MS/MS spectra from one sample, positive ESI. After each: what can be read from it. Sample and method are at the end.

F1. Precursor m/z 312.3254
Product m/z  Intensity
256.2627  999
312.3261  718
Ion C20H42NO+, likely [M+H]+ of C20H41NO; structure open. Retention time: 11.2 min.
Peaks: 256.2627 C16H34NO+ | 312.3261 precursor
Ranked candidates for C20H41NO [M+H]+: N-tert-butylhexadecanamide, CCCCCCCCCCCCCCCC(=O)NC(C)(C)C, p=20% | Palmitamide, N-isobutyl-, CCCCCCCCCCCCCCCC(=O)NCC(C)C, p=6% | N-butylhexadecanamide, CCCCCCCCCCCCCCCC(=O)NCCCC, p=4% | something else, p=70%

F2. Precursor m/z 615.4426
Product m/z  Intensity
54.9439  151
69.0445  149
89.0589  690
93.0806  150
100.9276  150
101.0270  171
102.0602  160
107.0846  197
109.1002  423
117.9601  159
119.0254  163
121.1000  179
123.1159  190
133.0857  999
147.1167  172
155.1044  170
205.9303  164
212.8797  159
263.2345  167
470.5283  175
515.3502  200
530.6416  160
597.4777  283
Ion C32H64NaO9+, likely [M+Na]+ of C32H64O9; structure open. This ion alone may not settle the call. Retention time: 11.2 min.
Peaks: 107.0846 C8H11+ | 109.1002 C8H13+ | 121.1000 C9H13+ | 123.1159 C9H15+ | 147.1167 C11H15+ | 155.1044 C7H16NaO2+ | 263.2345 C16H32NaO+

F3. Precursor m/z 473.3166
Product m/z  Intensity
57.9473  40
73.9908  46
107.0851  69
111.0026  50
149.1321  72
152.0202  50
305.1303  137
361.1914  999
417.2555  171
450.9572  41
Ion C29H46O3P+, likely [M+H]+ of C29H45O3P; structure open. Class: Benzene and substituted derivatives. This scan alone may not settle the call. Retention time: 11.3 min.
Peaks: 107.0851 C8H11+ | 149.1321 C11H17+ | 361.1914 C21H30O3P+
Ranked candidates for C29H45O3P [M+H]+: bis(2,4-ditert-butylphenyl) methyl phosphite, COP(Oc1ccc(C(C)(C)C)cc1C(C)(C)C)Oc1ccc(C(C)(C)C)cc1C(C)(C)C, p=19% | CC(C)(C)c1ccc(OP(C)(=O)Oc2ccc(C(C)(C)C)cc2C(C)(C)C)c(C(C)(C)C)c1, p=10% | something else, p=71%

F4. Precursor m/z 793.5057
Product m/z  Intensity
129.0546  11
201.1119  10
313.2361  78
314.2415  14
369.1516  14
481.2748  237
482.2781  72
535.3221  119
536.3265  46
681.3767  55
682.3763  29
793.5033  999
Ion formula probably C42H74NaO12+. Retention time: 11.4 min.
Peaks: 129.0546 C6H9O3+ | 201.1119 C10H17O4+ | 313.2361 C18H33O4+ | 369.1516 C16H26NaO8+ | 481.2748 C24H42NaO8+ | 535.3221 C28H48NaO8+ | 793.5033 precursor
Ranked candidates for C42H74O12 [M+Na]+: CCCCC(CC)COC(=O)CCCCC(=O)OCC(C)COC(=O)CCCCC(=O)OCC(C)COC(=O)CCCCC(=O)OCC(CC)CCCC (in silico), p=11% | something else, p=89%

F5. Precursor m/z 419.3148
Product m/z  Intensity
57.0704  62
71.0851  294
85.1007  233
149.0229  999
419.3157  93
Ranked ion formulas (unconfirmed): C26H43O4+ 0.81. Top candidate: [M+H]+ of C26H42O4. Assuming C26H43O4+: fragments: 149.0229 C8H5O3+, 85.1007 C6H13+, 71.0851 C5H11+, 57.0704 C4H9+. Retention time: 11.6 min.

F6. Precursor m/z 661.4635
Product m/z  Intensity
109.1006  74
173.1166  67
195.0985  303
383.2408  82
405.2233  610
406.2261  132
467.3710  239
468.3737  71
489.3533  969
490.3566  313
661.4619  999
Ion formula probably C37H66NaO8+. Retention time: 11.7 min.
Peaks: 109.1006 C8H13+ | 173.1166 C9H17O3+ | 195.0985 C9H16NaO3+ | 383.2408 C21H35O6+ | 405.2233 C21H34NaO6+ | 467.3710 C28H51O5+ | 489.3533 C28H50NaO5+ | 661.4619 precursor

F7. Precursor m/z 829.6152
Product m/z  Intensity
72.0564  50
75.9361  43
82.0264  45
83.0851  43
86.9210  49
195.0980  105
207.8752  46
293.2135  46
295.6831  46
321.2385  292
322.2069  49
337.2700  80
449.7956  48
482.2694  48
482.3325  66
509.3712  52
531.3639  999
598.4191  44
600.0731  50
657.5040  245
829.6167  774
Ion formula probably C48H86NaO9+. Retention time: 11.8 min.
Peaks: 83.0851 C6H11+ | 195.0980 C9H16NaO3+ | 321.2385 C18H34NaO3+ | 337.2700 C19H38NaO3+ | 531.3639 C30H52NaO6+ | 657.5040 C39H70NaO6+ | 829.6167 precursor

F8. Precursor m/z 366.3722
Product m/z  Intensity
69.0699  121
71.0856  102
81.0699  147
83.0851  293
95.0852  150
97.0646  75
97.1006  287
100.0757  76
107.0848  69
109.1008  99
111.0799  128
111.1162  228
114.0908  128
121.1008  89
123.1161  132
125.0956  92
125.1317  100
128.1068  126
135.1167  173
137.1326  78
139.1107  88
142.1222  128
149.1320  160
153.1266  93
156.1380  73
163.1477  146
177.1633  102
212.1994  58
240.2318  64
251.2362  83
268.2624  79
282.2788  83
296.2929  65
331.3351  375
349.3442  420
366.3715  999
The ion is C24H48NO+. Class: Fatty Acyls. Retention time: 12.2 min.
Peaks: 69.0699 C5H9+ | 71.0856 C5H11+ | 81.0699 C6H9+ | 83.0851 C6H11+ | 95.0852 C7H11+ | 97.0646 C6H9O+ | 97.1006 C7H13+ | 100.0757 C5H10NO+ | 107.0848 C8H11+ | 109.1008 C8H13+ | 111.0799 C7H11O+ | 111.1162 C8H15+ | 114.0908 C6H12NO+ | 121.1008 C9H13+ | 123.1161 C9H15+ | 125.0956 C8H13O+ | 125.1317 C9H17+ | 128.1068 C7H14NO+ | 135.1167 C10H15+ | 137.1326 C10H17+ | 139.1107 C9H15O+ | 142.1222 C8H16NO+ | 149.1320 C11H17+ | 153.1266 C10H17O+ | 156.1380 C9H18NO+ | 163.1477 C12H19+ | 177.1633 C13H21+ | 212.1994 C13H26NO+ | 240.2318 C15H30NO+ | 251.2362 C17H31O+ | 268.2624 C17H34NO+ | 282.2788 C18H36NO+ | 296.2929 C19H38NO+ | 331.3351 C24H43+ | 366.3715 precursor

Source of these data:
Source given for the study: environmental samples
Instrument: LTQ Orbitrap Elite
Study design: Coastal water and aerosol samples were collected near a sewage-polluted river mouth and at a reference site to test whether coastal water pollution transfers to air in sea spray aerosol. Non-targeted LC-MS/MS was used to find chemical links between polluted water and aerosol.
Material: sea spray aerosol on filter
Title: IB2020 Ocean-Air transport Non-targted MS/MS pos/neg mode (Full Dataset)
